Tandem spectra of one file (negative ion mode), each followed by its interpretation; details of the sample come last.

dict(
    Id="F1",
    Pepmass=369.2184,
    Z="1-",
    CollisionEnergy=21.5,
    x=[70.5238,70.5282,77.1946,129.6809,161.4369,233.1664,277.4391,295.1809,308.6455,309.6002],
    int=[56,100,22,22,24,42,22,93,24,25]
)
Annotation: Peaks explained: 295.1809 C19H23N2O-, 233.1664 C14H21N2O-. Ion formula probably C22H29N2O3-. Much of the strong signal is not assigned to this ion. RT = 6.9 min

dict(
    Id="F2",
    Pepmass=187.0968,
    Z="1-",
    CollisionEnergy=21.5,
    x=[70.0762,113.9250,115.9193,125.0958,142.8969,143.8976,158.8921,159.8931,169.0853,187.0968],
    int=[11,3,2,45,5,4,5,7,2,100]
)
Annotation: Reads as inorganic or metal-containing ion. A better scan would help confirm this. Confidence 0.78. RT = 6.9 min

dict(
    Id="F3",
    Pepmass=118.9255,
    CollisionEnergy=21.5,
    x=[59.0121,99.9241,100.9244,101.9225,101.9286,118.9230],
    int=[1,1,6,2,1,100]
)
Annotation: Reads as inorganic or metal-containing ion. Confidence 0.80. RT = 6.9 min

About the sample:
Source: Solanum lycopersicum
MS platform: Thermo Q Exactive Plus Orbitrap
Preparation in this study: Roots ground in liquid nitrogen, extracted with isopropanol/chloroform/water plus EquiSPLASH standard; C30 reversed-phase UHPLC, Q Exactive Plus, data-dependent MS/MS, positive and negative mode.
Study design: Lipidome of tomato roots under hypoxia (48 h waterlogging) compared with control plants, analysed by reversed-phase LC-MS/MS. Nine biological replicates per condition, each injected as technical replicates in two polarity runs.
This injection: extract: isopropanol/chloroform/methanol lipid extraction; strain: Moneymaker; material: roots; method: C30 reversed phase, negative mode; treatment: control (no waterlogging)
Data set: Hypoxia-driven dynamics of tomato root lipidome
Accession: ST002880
